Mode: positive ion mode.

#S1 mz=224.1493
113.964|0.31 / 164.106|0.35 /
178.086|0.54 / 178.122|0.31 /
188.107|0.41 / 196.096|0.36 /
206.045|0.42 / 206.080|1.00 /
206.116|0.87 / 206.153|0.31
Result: Ion formula probably C9H22NO5+. This ion alone may not settle the call. Eluted at 2.3 min.

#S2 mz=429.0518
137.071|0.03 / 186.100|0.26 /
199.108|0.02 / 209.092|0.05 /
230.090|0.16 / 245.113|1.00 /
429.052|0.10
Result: Formula candidates: C17H18ClN2O7S+ (100% of fragment height). Eluted at 2.3 min.

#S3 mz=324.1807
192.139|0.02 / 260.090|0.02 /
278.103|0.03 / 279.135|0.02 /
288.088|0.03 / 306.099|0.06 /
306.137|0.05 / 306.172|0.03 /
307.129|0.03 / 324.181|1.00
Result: Ion formula probably C17H26NO5+. This ion alone may not settle the call. Eluted at 2.3 min.

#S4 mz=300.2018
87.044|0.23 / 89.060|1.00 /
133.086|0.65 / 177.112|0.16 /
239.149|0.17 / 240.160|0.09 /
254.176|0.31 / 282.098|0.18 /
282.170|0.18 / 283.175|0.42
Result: Likely Hexaethylene glycol, OCCOCCOCCOCCOCCOCCO (C12H26O7, [M+NH4]+). Likely class: Organooxygen compounds. Eluted at 2.3 min.
Peak assignments: 87.044 C4H7O2+ | 89.060 C4H9O2+ from *CCOCCO | 133.086 C6H13O3+ from *CCOCCOCCO | 239.149 C10H23O6+ from *OCCOCCOCCOCCOCCO | 283.175 C12H27O7+
Chance of each structure for C12H26O7 [M+NH4]+: Hexaethylene glycol, OCCOCCOCCOCCOCCOCCO, p=73% | none of these, p=27%

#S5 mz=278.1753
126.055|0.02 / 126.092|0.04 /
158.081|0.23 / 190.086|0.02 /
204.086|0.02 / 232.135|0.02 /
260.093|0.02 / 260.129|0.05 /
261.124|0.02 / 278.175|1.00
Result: Ion formula probably C16H24NO3+. Eluted at 2.3 min.
Peak assignments: 126.055 C6H8NO2+ | 126.092 C7H12NO+ | 158.081 C7H12NO3+ | 190.086 C11H12NO2+ | 278.175 C16H24NO3+ precursor

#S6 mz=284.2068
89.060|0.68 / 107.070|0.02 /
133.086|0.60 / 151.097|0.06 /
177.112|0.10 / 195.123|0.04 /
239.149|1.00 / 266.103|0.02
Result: Tentatively 3,6,9,12,15-Pentaoxaheptadecan-1-ol, CCOCCOCCOCCOCCOCCO (C12H26O6, [M+NH4]+). Likely class: Organooxygen compounds. Eluted at 2.3 min.
Peak assignments: 89.060 C4H9O2+ | 133.086 C6H13O3+ | 151.097 C6H15O4+ | 195.123 C8H19O5+ | 239.149 C10H23O6+
Chance of each structure for C12H26O6 [M+NH4]+: 3,6,9,12,15-Pentaoxaheptadecan-1-ol, CCOCCOCCOCCOCCOCCO, p=55% | none of these, p=45%

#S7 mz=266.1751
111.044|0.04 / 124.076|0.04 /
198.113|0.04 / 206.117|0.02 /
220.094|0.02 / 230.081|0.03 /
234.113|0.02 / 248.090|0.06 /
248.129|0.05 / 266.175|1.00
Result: Ion formula probably C15H24NO3+. Eluted at 2.3 min.

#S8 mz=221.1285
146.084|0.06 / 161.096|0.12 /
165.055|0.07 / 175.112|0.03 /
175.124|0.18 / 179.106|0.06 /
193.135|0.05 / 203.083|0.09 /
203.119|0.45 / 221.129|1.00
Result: C12H17N2O2+; most likely C12H16N2O2 as [M+H]+. No structure assigned. Eluted at 2.3 min.
Peak assignments: 146.084 C9H10N2+• | 161.096 C11H13O+ | 179.106 C11H15O2+ | 203.119 C12H15N2O+ | 221.129 C12H17N2O2+ precursor

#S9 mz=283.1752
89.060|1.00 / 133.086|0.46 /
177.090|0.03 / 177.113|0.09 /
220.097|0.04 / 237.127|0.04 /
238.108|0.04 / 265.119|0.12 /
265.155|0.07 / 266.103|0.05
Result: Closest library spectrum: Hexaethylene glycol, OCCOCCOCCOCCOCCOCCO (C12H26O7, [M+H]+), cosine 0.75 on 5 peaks; too weak to name it. Formula candidates: C12H27O7+ (42% of fragment height). Fragments with one fitting formula: 133.086 C6H13O3+, 89.060 C4H9O2+. Eluted at 2.4 min.

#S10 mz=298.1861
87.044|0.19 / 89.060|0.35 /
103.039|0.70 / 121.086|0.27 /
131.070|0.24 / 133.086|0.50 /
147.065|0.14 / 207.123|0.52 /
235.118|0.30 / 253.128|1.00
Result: C12H28NO7+; most likely C12H24O7 as [M+NH4]+. No structure assigned. Eluted at 2.5 min.
Peak assignments: 87.044 C4H7O2+ | 89.060 C4H9O2+ | 103.039 C4H7O3+ | 121.086 C5H13O3+ | 131.070 C6H11O3+ | 133.086 C6H13O3+ | 147.065 C6H11O4+ | 207.123 C9H19O5+ | 235.118 C10H19O6+ | 253.128 C10H21O7+
Chance of each structure for C12H24O7 [M+NH4]+: CCOC(=O)COCCOCCOCCOCCO, p=26% | none of these, p=74%

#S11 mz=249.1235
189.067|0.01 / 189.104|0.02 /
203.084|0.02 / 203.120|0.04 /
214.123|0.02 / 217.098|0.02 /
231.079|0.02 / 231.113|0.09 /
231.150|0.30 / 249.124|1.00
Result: Ion formula C13H17N2O3+; adduct and structure open. Eluted at 2.5 min.

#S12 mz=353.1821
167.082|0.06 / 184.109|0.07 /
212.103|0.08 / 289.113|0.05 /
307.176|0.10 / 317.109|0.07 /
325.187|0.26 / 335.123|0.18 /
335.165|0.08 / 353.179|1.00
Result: Losses from the precursor: CO to 325.187, CH2O2 to 307.176. Fragments with one fitting formula: 167.082 C8H11N2O2+. Eluted at 2.6 min.

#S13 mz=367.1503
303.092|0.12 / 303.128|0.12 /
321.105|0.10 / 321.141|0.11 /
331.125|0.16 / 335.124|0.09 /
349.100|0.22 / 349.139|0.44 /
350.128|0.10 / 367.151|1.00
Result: Ion formula probably C17H23N2O7+. This ion alone may not settle the call. Eluted at 2.6 min.

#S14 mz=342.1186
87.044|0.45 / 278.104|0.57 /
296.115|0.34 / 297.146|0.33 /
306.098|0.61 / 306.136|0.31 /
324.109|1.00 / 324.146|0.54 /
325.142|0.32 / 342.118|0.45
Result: C15H20NO8+; most likely C15H19NO8 as [M+H]+. No structure assigned. Eluted at 2.6 min.
Peak assignments: 87.044 C4H7O2+ | 306.098 C15H16NO6+ | 324.109 C15H18NO7+ | 342.118 C15H20NO8+ precursor

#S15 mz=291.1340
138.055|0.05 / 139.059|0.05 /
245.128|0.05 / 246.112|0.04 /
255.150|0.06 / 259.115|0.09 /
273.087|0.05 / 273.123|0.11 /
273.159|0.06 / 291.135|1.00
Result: Ion formula probably C15H19N2O4+. Eluted at 2.6 min.
Peak assignments: 138.055 C7H8NO2+ | 245.128 C14H17N2O2+ | 246.112 C14H16NO3+ | 273.123 C15H17N2O3+ | 291.135 C15H19N2O4+ precursor

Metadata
Source given for the study: environmental samples
Mass spectrometer: Q Exactive
Preparation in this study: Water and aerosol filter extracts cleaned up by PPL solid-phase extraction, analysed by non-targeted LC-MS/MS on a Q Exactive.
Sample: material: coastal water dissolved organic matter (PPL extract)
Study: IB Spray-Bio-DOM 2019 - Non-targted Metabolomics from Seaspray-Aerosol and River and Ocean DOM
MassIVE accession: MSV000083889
